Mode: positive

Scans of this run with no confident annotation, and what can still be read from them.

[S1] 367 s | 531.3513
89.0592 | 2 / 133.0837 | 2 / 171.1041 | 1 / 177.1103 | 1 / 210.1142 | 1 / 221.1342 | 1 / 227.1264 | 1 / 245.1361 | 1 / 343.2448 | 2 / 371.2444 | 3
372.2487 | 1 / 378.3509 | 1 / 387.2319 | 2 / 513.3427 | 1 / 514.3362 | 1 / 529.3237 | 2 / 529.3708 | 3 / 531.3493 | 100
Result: Best ion formula, uncertain: C26H52NaO9+. Another ion of the same compound would help confirm this.

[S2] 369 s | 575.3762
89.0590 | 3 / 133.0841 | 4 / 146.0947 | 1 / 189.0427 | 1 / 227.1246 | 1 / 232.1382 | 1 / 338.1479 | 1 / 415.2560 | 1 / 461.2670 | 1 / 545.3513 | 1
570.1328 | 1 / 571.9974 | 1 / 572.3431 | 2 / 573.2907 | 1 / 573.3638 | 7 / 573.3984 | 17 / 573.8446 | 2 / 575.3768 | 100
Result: Best ion formula, uncertain: C28H56NaO10+. A better scan would help confirm this.

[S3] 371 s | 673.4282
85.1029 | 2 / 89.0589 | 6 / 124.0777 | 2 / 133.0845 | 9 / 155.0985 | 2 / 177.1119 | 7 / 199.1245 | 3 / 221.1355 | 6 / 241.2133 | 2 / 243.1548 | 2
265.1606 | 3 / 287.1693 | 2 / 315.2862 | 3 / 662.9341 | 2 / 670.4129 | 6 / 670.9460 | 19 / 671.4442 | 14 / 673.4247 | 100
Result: By mass alone: 89.0589 C4H9O2+. Often a marker: 89.0589 (polyethylene glycol unit); isomers are possible.

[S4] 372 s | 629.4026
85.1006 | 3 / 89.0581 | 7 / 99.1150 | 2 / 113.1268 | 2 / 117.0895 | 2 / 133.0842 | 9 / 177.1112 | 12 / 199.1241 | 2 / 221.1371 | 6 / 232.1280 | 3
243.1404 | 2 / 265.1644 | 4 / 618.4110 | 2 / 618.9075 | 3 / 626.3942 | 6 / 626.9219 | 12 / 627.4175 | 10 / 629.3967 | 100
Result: By mass alone: 85.1006 C6H13+.

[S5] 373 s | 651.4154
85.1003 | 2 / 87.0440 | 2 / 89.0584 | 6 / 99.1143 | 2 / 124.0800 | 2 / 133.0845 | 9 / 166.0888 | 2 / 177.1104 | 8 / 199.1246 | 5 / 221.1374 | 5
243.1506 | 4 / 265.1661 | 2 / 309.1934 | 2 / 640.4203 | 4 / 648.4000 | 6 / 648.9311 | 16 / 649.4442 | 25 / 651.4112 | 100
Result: By mass alone: 87.0440 C4H7O2+, 85.1003 C6H13+.

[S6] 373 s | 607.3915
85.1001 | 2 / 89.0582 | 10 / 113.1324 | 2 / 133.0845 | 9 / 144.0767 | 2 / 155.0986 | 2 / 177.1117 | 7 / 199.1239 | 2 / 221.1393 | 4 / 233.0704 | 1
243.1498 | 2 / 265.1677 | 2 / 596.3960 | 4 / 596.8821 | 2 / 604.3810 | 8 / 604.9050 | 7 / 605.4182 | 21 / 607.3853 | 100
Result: By mass alone: 113.1324 C8H17+.

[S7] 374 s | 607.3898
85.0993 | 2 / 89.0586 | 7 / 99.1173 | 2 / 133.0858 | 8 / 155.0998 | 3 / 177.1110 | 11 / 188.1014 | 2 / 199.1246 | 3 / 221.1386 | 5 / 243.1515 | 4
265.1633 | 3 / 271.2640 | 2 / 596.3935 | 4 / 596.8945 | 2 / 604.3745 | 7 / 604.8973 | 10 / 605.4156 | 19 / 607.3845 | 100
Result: By mass alone: 133.0858 C6H13O3+, 99.1173 C7H15+. Often a marker: 133.0858 (polyethylene glycol unit); isomers are possible.

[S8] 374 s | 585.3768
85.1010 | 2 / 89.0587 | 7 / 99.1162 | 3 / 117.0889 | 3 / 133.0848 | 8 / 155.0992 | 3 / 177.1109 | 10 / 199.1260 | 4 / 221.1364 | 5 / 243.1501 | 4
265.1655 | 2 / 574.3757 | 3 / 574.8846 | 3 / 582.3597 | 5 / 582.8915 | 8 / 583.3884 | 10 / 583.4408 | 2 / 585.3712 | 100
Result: By mass alone: 99.1162 C7H15+, 85.1010 C6H13+.

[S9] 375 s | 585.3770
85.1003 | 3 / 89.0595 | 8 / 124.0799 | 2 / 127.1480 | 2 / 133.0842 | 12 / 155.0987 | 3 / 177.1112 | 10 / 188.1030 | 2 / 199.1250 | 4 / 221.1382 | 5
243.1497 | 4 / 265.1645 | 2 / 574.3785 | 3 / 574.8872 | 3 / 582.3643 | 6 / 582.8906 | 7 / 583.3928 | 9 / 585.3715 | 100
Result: By mass alone: 127.1480 C9H19+, 89.0595 C4H9O2+, 85.1003 C6H13+. Often a marker: 89.0595 (polyethylene glycol unit); isomers are possible.

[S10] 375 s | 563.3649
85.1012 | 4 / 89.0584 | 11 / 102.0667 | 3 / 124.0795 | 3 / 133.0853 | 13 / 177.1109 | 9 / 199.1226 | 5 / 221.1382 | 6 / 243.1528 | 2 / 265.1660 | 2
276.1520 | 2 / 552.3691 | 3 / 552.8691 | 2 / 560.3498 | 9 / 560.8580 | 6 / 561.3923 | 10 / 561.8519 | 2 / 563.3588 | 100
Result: By mass alone: 85.1012 C6H13+.

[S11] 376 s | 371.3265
88.0747 | 4 / 115.0853 | 100 / 116.0694 | 29 / 133.0952 | 20 / 282.2780 | 55 (C18H36NO+ loss of C3H7NO2) / 283.2628 | 55 (C18H35O2+ loss of C3H8N2O) / 284.2683 | 9 / 310.3080 | 10 / 326.3062 | 11 (C20H40NO2+ loss of CH3NO) / 343.3325 | 37 (C20H43N2O2+ loss of CO)
344.3336 | 5 / 353.3163 | 39 (C21H41N2O2+ loss of H2O) / 354.3146 | 7 / 371.3257 | 72 (C21H43N2O3+ precursor)
Result: Best ion formula, uncertain: C21H43N2O3+. A better scan would help confirm this.

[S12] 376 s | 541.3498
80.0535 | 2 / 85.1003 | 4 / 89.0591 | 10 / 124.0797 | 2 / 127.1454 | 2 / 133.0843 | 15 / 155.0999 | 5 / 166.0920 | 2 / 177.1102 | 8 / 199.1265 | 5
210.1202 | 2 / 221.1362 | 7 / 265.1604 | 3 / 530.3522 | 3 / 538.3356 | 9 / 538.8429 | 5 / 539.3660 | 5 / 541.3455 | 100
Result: By mass alone: 89.0591 C4H9O2+, 85.1003 C6H13+. Often a marker: 89.0591 (polyethylene glycol unit); isomers are possible.

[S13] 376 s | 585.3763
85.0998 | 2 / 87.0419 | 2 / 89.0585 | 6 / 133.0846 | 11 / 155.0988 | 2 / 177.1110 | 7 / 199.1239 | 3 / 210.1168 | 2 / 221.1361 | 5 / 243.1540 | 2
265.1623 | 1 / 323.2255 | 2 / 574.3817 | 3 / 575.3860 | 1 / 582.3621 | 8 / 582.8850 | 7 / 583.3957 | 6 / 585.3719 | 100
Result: Best ion formula, uncertain: C33H54NaO7+. A better scan would help confirm this.

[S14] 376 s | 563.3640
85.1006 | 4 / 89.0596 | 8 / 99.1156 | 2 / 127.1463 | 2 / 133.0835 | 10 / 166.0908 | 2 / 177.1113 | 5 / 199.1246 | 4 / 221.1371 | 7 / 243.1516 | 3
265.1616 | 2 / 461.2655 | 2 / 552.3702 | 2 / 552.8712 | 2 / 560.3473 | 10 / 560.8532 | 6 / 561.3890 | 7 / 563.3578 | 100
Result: By mass alone: 89.0596 C4H9O2+, 85.1006 C6H13+. Often a marker: 89.0596 (polyethylene glycol unit); isomers are possible.

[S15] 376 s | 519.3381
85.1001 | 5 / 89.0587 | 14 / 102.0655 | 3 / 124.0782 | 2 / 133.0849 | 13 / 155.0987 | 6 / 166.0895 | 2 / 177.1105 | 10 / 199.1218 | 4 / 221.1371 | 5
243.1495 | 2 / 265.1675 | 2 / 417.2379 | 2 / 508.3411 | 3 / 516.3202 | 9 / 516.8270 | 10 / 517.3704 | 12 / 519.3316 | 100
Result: By mass alone: 102.0655 C3H8N3O+.

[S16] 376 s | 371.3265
115.0853 | 100 / 116.0695 | 18 (C5H10NO2+) / 133.0963 | 19 (C5H13N2O2+) / 282.2787 | 61 (C18H36NO+ loss of C3H7NO2) / 283.2620 | 44 (C18H35O2+ loss of C3H8N2O) / 284.2656 | 6 / 310.3093 | 7 (C20H40NO+ loss of CH3NO2) / 326.3080 | 7 / 343.3319 | 35 (C20H43N2O2+ loss of CO) / 344.3365 | 9
353.3155 | 37 (C21H41N2O2+ loss of H2O) / 354.3178 | 8 / 371.3262 | 81 (C21H43N2O3+ precursor)
Result: Composition C21H43N2O3+; not identified further.

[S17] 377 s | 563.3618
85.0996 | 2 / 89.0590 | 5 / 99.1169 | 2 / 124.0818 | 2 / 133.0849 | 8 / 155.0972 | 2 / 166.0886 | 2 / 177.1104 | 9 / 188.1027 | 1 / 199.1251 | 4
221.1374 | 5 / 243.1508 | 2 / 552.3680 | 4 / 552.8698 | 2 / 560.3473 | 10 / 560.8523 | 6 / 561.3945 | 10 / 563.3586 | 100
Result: By mass alone: 99.1169 C7H15+, 89.0590 C4H9O2+. Often a marker: 89.0590 (polyethylene glycol unit); isomers are possible.

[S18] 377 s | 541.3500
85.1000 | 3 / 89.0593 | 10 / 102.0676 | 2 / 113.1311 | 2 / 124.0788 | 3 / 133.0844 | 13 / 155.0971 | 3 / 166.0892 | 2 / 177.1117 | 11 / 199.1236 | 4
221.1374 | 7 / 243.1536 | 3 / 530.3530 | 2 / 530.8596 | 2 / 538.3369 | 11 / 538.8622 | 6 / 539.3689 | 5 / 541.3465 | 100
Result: By mass alone: 89.0593 C4H9O2+. Often a marker: 89.0593 (polyethylene glycol unit); isomers are possible.

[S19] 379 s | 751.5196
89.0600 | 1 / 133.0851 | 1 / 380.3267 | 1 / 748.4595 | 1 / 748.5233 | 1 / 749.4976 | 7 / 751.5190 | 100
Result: Best ion formula, uncertain: C43H77O6P2+. A better scan would help confirm this.

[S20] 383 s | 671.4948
85.1012 | 9 (C6H13+) / 89.0588 | 54 (C4H9O2+) / 90.0615 | 5 / 117.0906 | 9 (C6H13O2+) / 133.0844 | 56 / 161.1157 | 6 / 169.1945 | 7 (C12H25+) / 177.1112 | 37 (C8H17O4+) / 213.2219 | 8 / 221.1377 | 19 (C10H21O5+)
257.2472 | 22 (C16H33O2+) / 258.2502 | 5 / 265.1644 | 13 (C12H25O6+) / 301.2732 | 18 (C18H37O3+) / 309.1902 | 10 (C14H29O7+) / 353.2167 | 6 (C16H33O8+) / 503.3071 | 14 (C22H47O12+ loss of C12H24) / 671.4943 | 100 (C34H71O12+ precursor)
Result: Likely formula C34H70O12 ([M+H]+, ion C34H71O12+). Class: Organooxygen compounds.
Structure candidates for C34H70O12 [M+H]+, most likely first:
- CCCCCCCCCCCCOCCOCCOCCOCCOCCOCCOCCOCCOCCOCCOCCO: 0.45
- none of these: 0.55

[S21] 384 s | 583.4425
85.1008 | 11 (C6H13+) / 89.0588 | 73 (C4H9O2+) / 117.0894 | 8 / 133.0847 | 68 (C6H13O3+) / 134.0877 | 5 / 169.1941 | 9 (C12H25+) / 177.1111 | 53 (C8H17O4+) / 178.1143 | 5 / 213.2216 | 11 (C14H29O+) / 221.1373 | 17 (C10H21O5+)
257.2467 | 27 (C16H33O2+) / 265.1656 | 9 / 301.2733 | 19 (C18H37O3+) / 309.1916 | 5 (C14H29O7+) / 415.2549 | 23 (C18H39O10+ loss of C12H24) / 416.2549 | 4 / 539.4174 | 5 / 583.4409 | 100 (C30H63O10+ precursor)
Result: [M+H]+ of C30H62O10; a weak lead is Polidocanol, CCCCCCCCCCCCOCCOCCOCCOCCOCCOCCOCCOCCOCCO or something close to it. Class: Organooxygen compounds.
Structure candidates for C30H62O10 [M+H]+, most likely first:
- Polidocanol, CCCCCCCCCCCCOCCOCCOCCOCCOCCOCCOCCOCCOCCO: 0.58
- none of these: 0.42

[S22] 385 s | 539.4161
85.1006 | 13 (C6H13+) / 89.0588 | 99 (C4H9O2+) / 99.1160 | 8 (C7H15+) / 113.1310 | 6 / 117.0890 | 10 / 133.0848 | 100 (C6H13O3+) / 134.0881 | 8 / 169.1949 | 13 (C12H25+) / 177.1110 | 60 (C8H17O4+) / 213.2206 | 13 (C14H29O+)
221.1377 | 18 (C10H21O5+) / 257.2471 | 30 (C16H33O2+) / 265.1638 | 7 (C12H25O6+) / 283.1739 | 8 (C12H27O7+) / 301.2723 | 20 (C18H37O3+) / 371.2276 | 33 (C16H35O9+ loss of C12H24) / 372.2299 | 7 / 539.4156 | 98 (C28H59O9+ precursor)
Result: [M+H]+ of C28H58O9; a weak lead is Octaethylene glycol monododecyl ether, CCCCCCCCCCCCOCCOCCOCCOCCOCCOCCOCCOCCO or something close to it. Class: Organooxygen compounds.
Structure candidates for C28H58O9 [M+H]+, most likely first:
- Octaethylene glycol monododecyl ether, CCCCCCCCCCCCOCCOCCOCCOCCOCCOCCOCCOCCO: 0.51
- none of these: 0.49

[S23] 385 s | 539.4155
85.1000 | 15 / 89.0587 | 82 (C4H9O2+) / 99.1164 | 8 (C7H15+) / 113.1311 | 8 / 117.0901 | 11 (C6H13O2+) / 133.0846 | 87 / 169.1944 | 16 (C12H25+) / 177.1110 | 53 (C8H17O4+) / 213.2209 | 17 (C14H29O+) / 221.1377 | 19 (C10H21O5+)
257.2469 | 33 (C16H33O2+) / 258.2520 | 7 / 265.1655 | 9 / 283.1748 | 7 (C12H27O7+) / 301.2734 | 26 (C18H37O3+) / 371.2268 | 31 (C16H35O9+ loss of C12H24) / 372.2293 | 7 / 539.4147 | 100 (C28H59O9+ precursor)
Result: Composition C28H59O9+; not identified further.

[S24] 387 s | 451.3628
85.0998 | 17 / 89.0586 | 96 / 99.1159 | 8 (C7H15+) / 113.1314 | 8 (C8H17+) / 117.0902 | 6 (C6H13O2+) / 133.0847 | 87 / 169.1944 | 15 (C12H25+) / 177.1106 | 46 / 195.1211 | 6 / 213.2213 | 13 (C14H29O+)
221.1377 | 11 / 239.1484 | 6 (C10H23O6+) / 257.2467 | 24 (C16H33O2+ loss of C8H18O5) / 283.1747 | 48 (C12H27O7+ loss of C12H24) / 284.1750 | 4 / 301.2727 | 10 (C18H37O3+ loss of C6H14O4) / 407.3364 | 4 (C22H47O6+ loss of C2H4O) / 451.3627 | 100 (C24H51O7+ precursor)
Result: [M+H]+ of C24H50O7; a weak lead is Hexaethylene glycol monododecyl ether, CCCCCCCCCCCCOCCOCCOCCOCCOCCOCCO or something close to it. Class: Organooxygen compounds. A better scan would help confirm this.
Structure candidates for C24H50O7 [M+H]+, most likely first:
- Hexaethylene glycol monododecyl ether, CCCCCCCCCCCCOCCOCCOCCOCCOCCOCCO: 0.52
- none of these: 0.48

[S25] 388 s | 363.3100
85.1004 | 13 (C6H13+) / 89.0587 | 76 / 90.0624 | 4 / 99.1162 | 6 (C7H15+) / 107.0684 | 9 / 113.1318 | 5 (C8H17+) / 127.1475 | 3 / 133.0849 | 48 / 134.0867 | 3 / 151.0954 | 7 (C6H15O4+)
169.1944 | 9 (C12H25+ loss of C8H18O5) / 177.1111 | 17 / 195.1217 | 70 (C8H19O5+ loss of C12H24) / 196.1247 | 5 / 213.2189 | 6 / 257.2475 | 8 (C16H33O2+ loss of C4H10O3) / 301.2716 | 3 / 363.3101 | 100 (C20H43O5+ precursor)
Result: [M+H]+ of C20H42O5; a weak lead is 3,6,9,12-Tetraoxatetracosan-1-ol, CCCCCCCCCCCCOCCOCCOCCOCCO or something close to it. Class: Organooxygen compounds.
Structure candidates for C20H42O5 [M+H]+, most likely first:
- 3,6,9,12-Tetraoxatetracosan-1-ol, CCCCCCCCCCCCOCCOCCOCCOCCO: 0.41
- none of these: 0.59
